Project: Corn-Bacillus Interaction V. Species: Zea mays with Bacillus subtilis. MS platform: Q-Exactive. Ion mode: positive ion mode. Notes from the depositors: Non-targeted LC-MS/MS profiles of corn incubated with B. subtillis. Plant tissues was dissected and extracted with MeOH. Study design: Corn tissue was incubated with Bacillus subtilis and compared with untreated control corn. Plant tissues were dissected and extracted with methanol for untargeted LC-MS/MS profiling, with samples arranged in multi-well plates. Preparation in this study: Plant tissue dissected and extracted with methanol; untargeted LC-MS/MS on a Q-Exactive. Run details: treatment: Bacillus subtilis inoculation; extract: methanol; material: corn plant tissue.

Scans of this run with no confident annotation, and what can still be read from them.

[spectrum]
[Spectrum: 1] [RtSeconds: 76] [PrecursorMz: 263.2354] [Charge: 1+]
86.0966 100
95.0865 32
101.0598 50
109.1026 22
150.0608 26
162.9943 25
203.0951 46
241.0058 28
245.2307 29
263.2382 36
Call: Unassigned.

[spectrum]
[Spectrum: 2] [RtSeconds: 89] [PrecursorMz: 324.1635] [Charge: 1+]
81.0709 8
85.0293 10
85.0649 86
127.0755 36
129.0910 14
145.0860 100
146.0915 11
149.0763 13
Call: Candidate ion formulas, none certain: C17H26NO3S+ 0.52. The first would be C17H25NO3S as [M+H]+. Under C17H26NO3S+: fragments: 145.0860 C7H13O3+, 129.0910 C7H13O2+, 127.0755 C7H11O2+, 85.0649 C5H9O+, 85.0293 C4H5O2+, 81.0709 C6H9+.

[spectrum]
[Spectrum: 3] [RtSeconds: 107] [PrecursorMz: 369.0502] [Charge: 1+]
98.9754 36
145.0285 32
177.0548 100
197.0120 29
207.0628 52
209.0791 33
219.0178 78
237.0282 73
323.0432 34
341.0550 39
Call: Neutral losses: CO to 341.0550.

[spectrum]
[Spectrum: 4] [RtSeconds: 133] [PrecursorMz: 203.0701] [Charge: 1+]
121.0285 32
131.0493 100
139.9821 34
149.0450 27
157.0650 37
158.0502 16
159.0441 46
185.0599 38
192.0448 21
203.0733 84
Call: Candidate ion formulas, none certain: C12H11O3+ 0.96. Under C12H11O3+: fragment formulas: 185.0599 C12H9O2+, 159.0441 C10H7O2+, 157.0650 C11H9O+, 131.0493 C9H7O+, 121.0285 C7H5O2+. Neutral losses: H2O to 185.0599, CH2O2 to 157.0650.

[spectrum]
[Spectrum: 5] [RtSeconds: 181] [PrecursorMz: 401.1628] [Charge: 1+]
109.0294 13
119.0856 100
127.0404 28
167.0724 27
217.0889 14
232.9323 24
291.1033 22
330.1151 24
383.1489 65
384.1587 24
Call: By mass alone: 119.0856 C9H11+.

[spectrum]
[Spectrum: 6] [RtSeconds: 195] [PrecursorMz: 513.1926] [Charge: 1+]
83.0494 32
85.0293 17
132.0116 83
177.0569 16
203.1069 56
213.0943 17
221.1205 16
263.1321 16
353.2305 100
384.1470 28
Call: By mass alone: 85.0293 C4H5O2+, 83.0494 C5H7O+.

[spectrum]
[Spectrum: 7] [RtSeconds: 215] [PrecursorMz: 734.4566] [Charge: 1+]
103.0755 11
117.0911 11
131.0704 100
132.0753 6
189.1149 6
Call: By mass alone: 131.0704 C6H11O3+, 117.0911 C6H13O2+, 103.0755 C5H11O2+.

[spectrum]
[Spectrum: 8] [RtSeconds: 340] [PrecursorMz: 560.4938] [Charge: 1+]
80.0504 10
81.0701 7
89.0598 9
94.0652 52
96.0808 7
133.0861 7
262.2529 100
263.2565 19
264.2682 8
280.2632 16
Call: By mass alone: 133.0861 C6H13O3+, 96.0808 C6H10N+, 94.0652 C6H8N+, 89.0598 C4H9O2+, 81.0701 C6H9+.

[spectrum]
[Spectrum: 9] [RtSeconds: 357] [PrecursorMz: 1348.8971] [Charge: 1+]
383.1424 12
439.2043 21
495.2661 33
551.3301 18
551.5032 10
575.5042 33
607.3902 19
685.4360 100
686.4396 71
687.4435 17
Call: Unassigned.

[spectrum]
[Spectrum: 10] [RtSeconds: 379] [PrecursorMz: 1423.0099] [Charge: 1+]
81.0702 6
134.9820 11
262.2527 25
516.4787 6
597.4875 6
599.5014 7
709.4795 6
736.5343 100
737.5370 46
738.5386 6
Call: By mass alone: 81.0702 C6H9+.

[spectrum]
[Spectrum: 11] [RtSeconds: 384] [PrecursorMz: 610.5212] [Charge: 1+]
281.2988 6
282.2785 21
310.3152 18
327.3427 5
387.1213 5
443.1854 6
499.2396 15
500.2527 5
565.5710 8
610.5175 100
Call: Ion formula probably C38H69NNaO3+. This ion alone may not settle the call.

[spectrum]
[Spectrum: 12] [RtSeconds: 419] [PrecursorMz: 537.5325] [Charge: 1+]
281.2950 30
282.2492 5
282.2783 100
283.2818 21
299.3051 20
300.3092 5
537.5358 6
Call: [M+H]+ of C34H68N2O2; a weak lead is N-[2-(hexadecanoylamino)ethyl]hexadecanamide, CCCCCCCCCCCCCCCC(=O)NCCNC(=O)CCCCCCCCCCCCCCC or something close to it. A better scan would help confirm this. (p = 0.58).
Annotated peaks: m/z 281.2950 C18H37N2+ | m/z 282.2783 C18H36NO+ | m/z 299.3051 C18H39N2O+ | m/z 537.5358 C34H69N2O2+ (precursor)
Structure candidates for C34H68N2O2 [M+H]+, most likely first: N-[2-(hexadecanoylamino)ethyl]hexadecanamide, CCCCCCCCCCCCCCCC(=O)NCCNC(=O)CCCCCCCCCCCCCCC, p=58% | not listed, p=42%
